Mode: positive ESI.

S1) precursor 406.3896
ions = [(361.3319, 24, "C21H45O4+ (loss of C2H7N)"), (361.2549, 15), (285.2790, 27), (241.2166, 18), (227.2366, 25), (199.1697, 29, "C12H23O2+"), (117.0910, 28, "C6H13O2+"), (97.1014, 18, "C7H13+"), (85.1014, 100, "C6H13+"), (81.0701, 14, "C6H9+")]
ID: Best ion formula, uncertain: C23H52NO4+. Confidence 0.54. Eluted at 11.7 min.

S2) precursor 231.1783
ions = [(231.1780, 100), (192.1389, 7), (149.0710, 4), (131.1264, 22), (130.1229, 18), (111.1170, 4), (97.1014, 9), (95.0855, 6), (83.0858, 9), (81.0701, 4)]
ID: Composition C13H27OS+; not identified further. This scan alone may not settle the call. Eluted at 11.8 min.

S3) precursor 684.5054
ions = [(684.5037, 46, "C38H70NO9+ (precursor)"), (604.4443, 24, "C32H62NO9+ (loss of C6H8)"), (277.2167, 31, "C18H29O2+"), (233.1908, 17, "C16H25O+"), (165.0913, 25, "C10H13O2+"), (133.0860, 21), (131.0707, 16, "C6H11O3+"), (121.0650, 28, "C8H9O+"), (87.0443, 100, "C4H7O2+"), (81.0701, 19, "C6H9+")]
ID: Best ion formula, uncertain: C38H70NO9+. Confidence 0.72. Eluted at 11.8 min.

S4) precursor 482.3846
ions = [(241.1074, 67, "C12H17O5+"), (223.0970, 14, "C12H15O4+"), (177.0913, 100, "C11H13O2+"), (149.0963, 61, "C10H13O+"), (135.0806, 16, "C9H11O+"), (133.0862, 17), (133.0651, 41, "C9H9O+"), (121.0649, 15, "C8H9O+"), (103.0390, 33, "C4H7O3+"), (89.0599, 21)]
ID: Best ion formula, uncertain: C28H52NO5+. Confidence 0.52. Eluted at 11.8 min.

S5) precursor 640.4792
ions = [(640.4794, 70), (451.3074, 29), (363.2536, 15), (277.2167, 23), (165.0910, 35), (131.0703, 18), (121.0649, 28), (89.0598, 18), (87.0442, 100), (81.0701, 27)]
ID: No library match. Tentative formulas, best first: C36H66NO8+ 0.81. Under C36H66NO8+: fragments: 451.3074 C26H43O6+, 363.2536 C22H35O4+, 277.2167 C18H29O2+, 165.0910 C10H13O2+, 131.0703 C6H11O3+, 121.0649 C8H9O+, 87.0442 C4H7O2+, 81.0701 C6H9+. Eluted at 11.9 min.

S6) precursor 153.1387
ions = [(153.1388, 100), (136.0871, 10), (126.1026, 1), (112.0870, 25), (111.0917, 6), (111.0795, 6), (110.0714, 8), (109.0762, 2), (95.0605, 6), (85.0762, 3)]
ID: Best ion formula, uncertain: C9H17N2+. This spectrum alone may not be enough to confirm it. Eluted at 11.9 min.

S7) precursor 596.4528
ions = [(596.4525, 71, "C34H62NO7+ (precursor)"), (407.2805, 59, "C24H39O5+"), (319.2275, 100, "C20H31O3+"), (207.1017, 47, "C12H15O3+"), (179.1069, 34, "C11H15O2+"), (161.0967, 32, "C11H13O+"), (135.0806, 35, "C9H11O+"), (121.0648, 43, "C8H9O+"), (87.0442, 90, "C4H7O2+"), (81.0701, 57, "C6H9+")]
ID: Ion C34H62NO7+, likely [M+NH4]+ of C34H58O7; structure open. Confidence 0.79. Eluted at 11.9 min.

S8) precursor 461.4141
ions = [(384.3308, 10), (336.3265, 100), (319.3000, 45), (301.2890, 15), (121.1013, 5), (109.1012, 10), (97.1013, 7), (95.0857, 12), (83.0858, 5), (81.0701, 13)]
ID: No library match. No formula scored well. By mass alone: 121.1013 C9H13+, 109.1012 C8H13+, 97.1013 C7H13+, 95.0857 C7H11+, 83.0858 C6H11+, 81.0701 C6H9+. Eluted at 11.9 min.

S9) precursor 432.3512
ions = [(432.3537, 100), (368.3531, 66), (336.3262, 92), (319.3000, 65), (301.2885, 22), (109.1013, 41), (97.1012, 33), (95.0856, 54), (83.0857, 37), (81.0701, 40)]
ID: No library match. Tentative formulas, best first: C24H50NO3S+ 0.80. If right, neutral C24H49NO3S, [M+H]+. Under C24H50NO3S+: fragments: 368.3531 C23H46NO2+, 336.3262 C22H42NO+, 319.3000 C22H39O+, 301.2885 C22H37+, 109.1013 C8H13+, 97.1012 C7H13+, 95.0856 C7H11+, 83.0857 C6H11+, 81.0701 C6H9+. Eluted at 11.9 min.

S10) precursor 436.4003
ions = [(436.3955, 11, "C24H54NO5+ (precursor)"), (419.3741, 23, "C24H51O5+ (loss of NH3)"), (285.2792, 23), (227.2370, 19, "C15H31O+"), (172.1330, 9, "C9H18NO2+"), (117.0911, 42, "C6H13O2+"), (113.1327, 12, "C8H17+"), (99.1169, 12, "C7H15+"), (97.1017, 8, "C7H13+"), (85.1014, 100, "C6H13+")]
ID: Tentatively 2-[2-[2-(2-hexadecoxyethoxy)ethoxy]ethoxy]ethanol, CCCCCCCCCCCCCCCCOCCOCCOCCOCCO or a related isomer (C24H50O5, [M+NH4]+). Likely class: Organooxygen compounds. Confidence 0.52. Eluted at 12.0 min.
Possible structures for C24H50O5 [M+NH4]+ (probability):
- 2-[2-[2-(2-hexadecoxyethoxy)ethoxy]ethoxy]ethanol, CCCCCCCCCCCCCCCCOCCOCCOCCOCCO 43%
- CCCCCCCCCCCCOCC(C)OCC(C)OCC(C)OCC(C)O 8%
- CCCCCCCCCCCCCCCOCC(C)OCCOCCOCCO (in silico) 3%
- something else 46%

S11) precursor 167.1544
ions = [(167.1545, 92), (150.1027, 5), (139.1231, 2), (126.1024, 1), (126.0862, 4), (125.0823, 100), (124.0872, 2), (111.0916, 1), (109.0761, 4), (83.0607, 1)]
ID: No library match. No formula scored well. Eluted at 12.0 min.

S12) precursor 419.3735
ions = [(402.2201, 11), (227.2369, 9, "C15H31O+"), (202.1150, 13), (201.1128, 14), (129.0544, 10, "C6H9O3+"), (117.0915, 25, "C6H13O2+"), (111.1172, 8, "C8H15+"), (85.1014, 100, "C6H13+"), (83.0856, 9, "C6H11+"), (81.0701, 14, "C6H9+")]
ID: Ion C24H51O5+, likely [M+H]+ of C24H50O5; structure open. This scan alone may not settle the call. Confidence 0.72. Eluted at 12.0 min.
Possible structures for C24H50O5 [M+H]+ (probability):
- 2-[2-[2-(2-hexadecoxyethoxy)ethoxy]ethoxy]ethanol, CCCCCCCCCCCCCCCCOCCOCCOCCOCCO 28%
- 1-[2-[2-(2-hydroxyethoxy)ethoxy]ethoxy]octadecan-2-ol, CCCCCCCCCCCCCCCCC(O)COCCOCCOCCO 5%
- something else 67%

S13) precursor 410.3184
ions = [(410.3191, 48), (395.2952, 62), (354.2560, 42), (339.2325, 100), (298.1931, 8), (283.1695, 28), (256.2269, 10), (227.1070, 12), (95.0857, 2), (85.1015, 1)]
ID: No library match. Tentative formulas, best first: C24H45NO2P+ 0.12. Precursor loses C4H8 to 354.2560. Eluted at 12.0 min.

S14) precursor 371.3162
ions = [(328.8840, 2), (147.0654, 100, "C6H11O4+"), (137.9907, 2), (129.0548, 93, "C6H9O3+"), (118.1562, 2), (111.0442, 54, "C6H7O2+"), (101.0599, 57, "C5H9O2+"), (95.0854, 3), (83.0494, 7, "C5H7O+"), (81.0701, 4)]
ID: Likely Di(2-ethylhexyl) adipate, CCCCC(CC)COC(=O)CCCCC(=O)OCC(CC)CCCC (C22H42O4, [M+H]+). Likely class: Fatty Acyls. Confidence 0.87. Eluted at 12.0 min.
Possible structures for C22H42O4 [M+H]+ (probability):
- Di(2-ethylhexyl) adipate, CCCCC(CC)COC(=O)CCCCC(=O)OCC(CC)CCCC 87%
- something else 13%

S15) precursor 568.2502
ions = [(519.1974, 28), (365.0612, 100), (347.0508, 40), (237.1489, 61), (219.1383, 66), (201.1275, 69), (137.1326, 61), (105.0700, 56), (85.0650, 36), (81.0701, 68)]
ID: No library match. Tentative formulas, best first: C26H38N3O11+ 0.45. By mass alone: 137.1326 C10H17+, 105.0700 C8H9+, 85.0650 C5H9O+, 81.0701 C6H9+. Eluted at 12.1 min.

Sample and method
Source given for the study: environmental samples
Instrument: Q Exactive
Study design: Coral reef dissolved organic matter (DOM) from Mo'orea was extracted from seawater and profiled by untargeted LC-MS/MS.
Method: Q Exactive LC-MS/MS, PPL extract
Material: seawater DOM (PPL extract)
Setting: coral reef, Mo'orea
Title: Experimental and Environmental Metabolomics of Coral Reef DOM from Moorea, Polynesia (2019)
